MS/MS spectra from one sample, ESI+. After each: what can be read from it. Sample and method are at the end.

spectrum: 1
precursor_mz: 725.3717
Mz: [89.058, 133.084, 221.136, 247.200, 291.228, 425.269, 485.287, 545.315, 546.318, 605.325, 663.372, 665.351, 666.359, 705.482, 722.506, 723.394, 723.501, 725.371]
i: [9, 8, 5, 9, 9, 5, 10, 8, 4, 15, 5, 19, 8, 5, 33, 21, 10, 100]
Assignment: Tentative composition C35H58NaO14+. This scan alone may not settle the call. It comes off at 387 s.

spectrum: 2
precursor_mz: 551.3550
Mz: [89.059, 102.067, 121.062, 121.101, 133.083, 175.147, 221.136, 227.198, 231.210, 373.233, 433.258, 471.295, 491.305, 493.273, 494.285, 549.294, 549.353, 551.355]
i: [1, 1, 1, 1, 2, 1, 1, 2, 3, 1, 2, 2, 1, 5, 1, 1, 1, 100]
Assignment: Tentative composition C29H52NaO8+. This ion alone may not settle the call. It comes off at 388 s.

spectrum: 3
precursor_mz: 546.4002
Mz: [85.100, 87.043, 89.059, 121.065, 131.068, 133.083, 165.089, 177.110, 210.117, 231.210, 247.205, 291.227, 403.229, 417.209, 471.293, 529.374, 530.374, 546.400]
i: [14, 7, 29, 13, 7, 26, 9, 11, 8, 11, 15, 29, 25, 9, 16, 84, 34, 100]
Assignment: Tentatively CCCCCCCCCc1ccc(OCCOCCOCCOCCOCCOCCOCCO)cc1 or a related isomer (C29H52O8, [M+NH4]+). Estimated probability 0.52. It comes off at 388 s.
Candidates for C29H52O8 [M+NH4]+, with the chance of each: CCCCCCC(C)(C)c1ccc(OCCOCCOCCOCCOCCOCCOCCO)cc1 (0.21); CCCCCCCCCc1ccc(OCCOCCOCCOCCOCCOCCOCCO)cc1 (0.12); other (0.67)

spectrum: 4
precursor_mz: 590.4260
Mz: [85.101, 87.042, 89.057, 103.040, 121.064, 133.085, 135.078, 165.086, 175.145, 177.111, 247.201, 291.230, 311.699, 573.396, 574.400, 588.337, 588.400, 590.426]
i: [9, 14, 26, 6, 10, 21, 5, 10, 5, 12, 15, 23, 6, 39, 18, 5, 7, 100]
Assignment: Ion formula C31H60NO9+; adduct and structure open. This scan alone may not settle the call. It comes off at 388 s.

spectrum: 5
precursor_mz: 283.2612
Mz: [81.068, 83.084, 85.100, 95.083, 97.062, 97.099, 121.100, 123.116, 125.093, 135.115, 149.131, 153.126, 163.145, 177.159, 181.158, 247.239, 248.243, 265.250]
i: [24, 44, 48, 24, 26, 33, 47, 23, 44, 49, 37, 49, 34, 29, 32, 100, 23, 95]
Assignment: Ion formula C18H35O2+; adduct and structure open. This scan alone may not settle the call. Some main peaks are unassigned, so the spectrum may be mixed. It comes off at 390 s.

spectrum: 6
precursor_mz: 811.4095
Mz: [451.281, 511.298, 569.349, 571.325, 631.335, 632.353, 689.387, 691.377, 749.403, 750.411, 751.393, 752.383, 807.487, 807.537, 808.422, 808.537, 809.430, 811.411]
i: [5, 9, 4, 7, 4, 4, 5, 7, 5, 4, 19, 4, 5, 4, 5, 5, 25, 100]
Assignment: Tentative composition C39H64NaO16+. This scan alone may not settle the call. It comes off at 390 s.

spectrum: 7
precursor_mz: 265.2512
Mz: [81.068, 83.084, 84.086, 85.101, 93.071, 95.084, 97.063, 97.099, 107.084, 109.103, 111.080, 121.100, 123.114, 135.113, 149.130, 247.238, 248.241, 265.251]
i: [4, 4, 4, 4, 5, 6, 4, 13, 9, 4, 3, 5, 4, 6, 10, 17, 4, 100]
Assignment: Ion formula C18H33O+; adduct and structure open. This scan alone may not settle the call. It comes off at 392 s.

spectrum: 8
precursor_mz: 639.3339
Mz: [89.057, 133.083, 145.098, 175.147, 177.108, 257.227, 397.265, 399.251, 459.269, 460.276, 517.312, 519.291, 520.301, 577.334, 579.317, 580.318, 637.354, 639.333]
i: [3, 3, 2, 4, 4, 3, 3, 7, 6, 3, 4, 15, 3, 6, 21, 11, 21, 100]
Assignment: Tentative composition C31H52NaO12+. This scan alone may not settle the call. Estimated probability 0.77. It comes off at 393 s.

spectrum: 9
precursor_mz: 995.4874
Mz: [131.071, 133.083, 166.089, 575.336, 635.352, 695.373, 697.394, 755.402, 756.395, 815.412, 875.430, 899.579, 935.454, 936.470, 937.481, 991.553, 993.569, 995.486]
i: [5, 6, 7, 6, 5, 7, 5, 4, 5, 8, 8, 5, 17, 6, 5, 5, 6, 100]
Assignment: Tentative composition C48H76NaO20+. This scan alone may not settle the call. Estimated probability 0.81. It comes off at 394 s.

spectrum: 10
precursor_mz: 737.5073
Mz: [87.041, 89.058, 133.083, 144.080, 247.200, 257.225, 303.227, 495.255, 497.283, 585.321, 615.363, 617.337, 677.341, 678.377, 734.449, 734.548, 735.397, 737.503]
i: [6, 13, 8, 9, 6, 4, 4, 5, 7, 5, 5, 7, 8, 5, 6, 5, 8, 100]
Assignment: Tentative composition C36H74NaO13+. This ion alone may not settle the call. It comes off at 395 s.

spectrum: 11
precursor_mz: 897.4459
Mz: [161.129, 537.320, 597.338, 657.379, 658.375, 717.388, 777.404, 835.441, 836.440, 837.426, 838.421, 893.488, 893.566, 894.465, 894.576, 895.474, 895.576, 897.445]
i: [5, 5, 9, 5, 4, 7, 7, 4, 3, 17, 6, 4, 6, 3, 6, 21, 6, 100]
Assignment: Tentative composition C43H70NaO18+. This scan alone may not settle the call. Estimated probability 0.71. It comes off at 395 s.

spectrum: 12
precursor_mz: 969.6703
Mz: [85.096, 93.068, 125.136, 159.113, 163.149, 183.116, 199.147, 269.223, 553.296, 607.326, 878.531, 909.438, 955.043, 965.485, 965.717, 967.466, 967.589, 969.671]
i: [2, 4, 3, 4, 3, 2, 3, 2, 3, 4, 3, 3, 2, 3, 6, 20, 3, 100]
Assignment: Tentative composition C48H98NaO17+. This ion alone may not settle the call. It comes off at 395 s.

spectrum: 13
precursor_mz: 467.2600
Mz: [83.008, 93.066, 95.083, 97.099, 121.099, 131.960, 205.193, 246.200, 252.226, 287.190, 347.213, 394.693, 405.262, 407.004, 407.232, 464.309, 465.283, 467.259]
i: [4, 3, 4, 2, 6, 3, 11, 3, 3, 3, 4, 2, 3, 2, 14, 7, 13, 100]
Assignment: Tentative composition C23H40NaO8+. This scan alone may not settle the call. It comes off at 396 s.

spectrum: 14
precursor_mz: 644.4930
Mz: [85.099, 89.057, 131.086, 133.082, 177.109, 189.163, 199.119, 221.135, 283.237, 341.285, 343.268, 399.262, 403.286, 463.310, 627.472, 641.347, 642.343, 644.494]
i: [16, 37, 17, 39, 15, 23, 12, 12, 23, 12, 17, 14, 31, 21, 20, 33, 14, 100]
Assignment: Tentative composition C32H70NO11+. This scan alone may not settle the call. It comes off at 396 s.

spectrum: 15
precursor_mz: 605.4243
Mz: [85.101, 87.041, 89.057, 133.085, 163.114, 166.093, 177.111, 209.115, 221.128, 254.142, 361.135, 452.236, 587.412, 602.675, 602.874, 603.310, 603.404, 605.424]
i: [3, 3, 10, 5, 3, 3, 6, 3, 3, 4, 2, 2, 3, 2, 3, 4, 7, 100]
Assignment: Tentative composition C32H61O10+. It comes off at 397 s.

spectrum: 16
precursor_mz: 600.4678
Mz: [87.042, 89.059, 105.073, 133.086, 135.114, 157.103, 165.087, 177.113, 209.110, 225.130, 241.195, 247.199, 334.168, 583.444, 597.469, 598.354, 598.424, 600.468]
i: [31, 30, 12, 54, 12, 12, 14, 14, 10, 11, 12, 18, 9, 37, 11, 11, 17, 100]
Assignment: Ion formula C30H66NO10+; adduct and structure open. This scan alone may not settle the call. It comes off at 397 s.

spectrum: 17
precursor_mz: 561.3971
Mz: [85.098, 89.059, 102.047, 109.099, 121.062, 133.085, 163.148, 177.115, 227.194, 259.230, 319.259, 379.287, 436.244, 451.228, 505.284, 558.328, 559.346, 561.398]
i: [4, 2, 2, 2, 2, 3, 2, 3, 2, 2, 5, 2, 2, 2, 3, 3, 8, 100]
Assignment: Tentative composition C28H58NaO9+. This scan alone may not settle the call. It comes off at 398 s.

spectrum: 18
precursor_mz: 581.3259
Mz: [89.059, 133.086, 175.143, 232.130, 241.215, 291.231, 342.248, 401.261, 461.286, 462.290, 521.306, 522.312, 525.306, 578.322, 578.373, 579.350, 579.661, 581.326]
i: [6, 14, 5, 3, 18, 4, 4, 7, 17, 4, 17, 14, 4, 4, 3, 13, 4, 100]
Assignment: Neutral losses: C2H4O2 to 521.306, C6H12O6 to 401.261. Low-mass fragments fit 89.059 C4H9O2+. Commonly read as 89.059 (polyethylene glycol unit), though other structures fit. It comes off at 398 s.

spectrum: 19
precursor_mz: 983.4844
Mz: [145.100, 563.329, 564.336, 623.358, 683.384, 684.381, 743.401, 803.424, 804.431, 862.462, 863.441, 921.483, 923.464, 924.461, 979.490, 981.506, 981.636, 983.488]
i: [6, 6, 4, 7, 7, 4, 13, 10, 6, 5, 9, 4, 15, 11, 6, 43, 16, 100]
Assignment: Neutral losses: C2H4O2 to 923.464, C6H12O6 to 803.424. It comes off at 399 s.

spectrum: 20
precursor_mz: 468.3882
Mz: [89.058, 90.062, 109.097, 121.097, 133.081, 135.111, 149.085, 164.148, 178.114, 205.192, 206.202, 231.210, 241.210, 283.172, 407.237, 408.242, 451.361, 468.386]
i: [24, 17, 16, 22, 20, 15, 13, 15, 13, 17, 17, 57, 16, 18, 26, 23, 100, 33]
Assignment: Tentative composition C24H54NO7+. This scan alone may not settle the call. It comes off at 400 s.

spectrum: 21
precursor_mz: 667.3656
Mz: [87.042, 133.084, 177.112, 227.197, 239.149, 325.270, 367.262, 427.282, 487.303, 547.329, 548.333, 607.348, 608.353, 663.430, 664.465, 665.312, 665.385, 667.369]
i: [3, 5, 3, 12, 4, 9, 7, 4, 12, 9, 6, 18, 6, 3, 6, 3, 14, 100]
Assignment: Neutral losses: C6H12O6 to 487.303. It comes off at 401 s.

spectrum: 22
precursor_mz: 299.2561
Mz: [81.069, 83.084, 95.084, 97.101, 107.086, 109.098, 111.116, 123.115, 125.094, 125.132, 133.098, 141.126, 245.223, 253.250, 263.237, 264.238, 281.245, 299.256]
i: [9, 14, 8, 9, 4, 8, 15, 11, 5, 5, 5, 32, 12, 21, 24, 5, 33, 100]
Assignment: Likely formula C18H34O3 ([M+H]+, ion C18H35O3+). It comes off at 401 s.

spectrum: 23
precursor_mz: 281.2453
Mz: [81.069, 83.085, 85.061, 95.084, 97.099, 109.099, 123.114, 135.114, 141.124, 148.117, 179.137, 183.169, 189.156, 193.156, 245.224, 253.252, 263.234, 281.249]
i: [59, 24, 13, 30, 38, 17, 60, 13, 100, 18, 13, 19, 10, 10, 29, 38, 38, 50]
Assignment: Ion formula C18H33O2+; adduct and structure open. This scan alone may not settle the call. Some main peaks are unassigned, so the spectrum may be mixed. It comes off at 401 s.

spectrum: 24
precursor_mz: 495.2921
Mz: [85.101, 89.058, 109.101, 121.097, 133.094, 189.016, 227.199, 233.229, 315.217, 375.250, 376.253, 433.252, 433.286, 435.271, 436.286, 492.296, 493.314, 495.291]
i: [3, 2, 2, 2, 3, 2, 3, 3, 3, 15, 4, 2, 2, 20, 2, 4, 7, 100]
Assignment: Tentative composition C25H44NaO8+. Estimated probability 0.70. It comes off at 403 s.

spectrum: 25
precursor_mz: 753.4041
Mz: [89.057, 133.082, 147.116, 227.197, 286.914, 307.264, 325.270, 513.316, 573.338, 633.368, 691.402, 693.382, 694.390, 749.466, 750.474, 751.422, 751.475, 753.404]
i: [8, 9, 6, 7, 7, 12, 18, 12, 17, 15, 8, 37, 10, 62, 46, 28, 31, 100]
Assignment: Neutral losses: C2H4O2 to 693.382, C6H12O6 to 573.338. It comes off at 403 s.

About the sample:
Source: Homo sapiens
Instrument: maXis
Study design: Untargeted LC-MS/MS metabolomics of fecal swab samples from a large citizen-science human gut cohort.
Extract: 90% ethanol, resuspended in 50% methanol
Clinical group: unhealthy (not otherwise specified)
Material: feces
Project: AmericanGut3K dataset
Keywords: Fecal
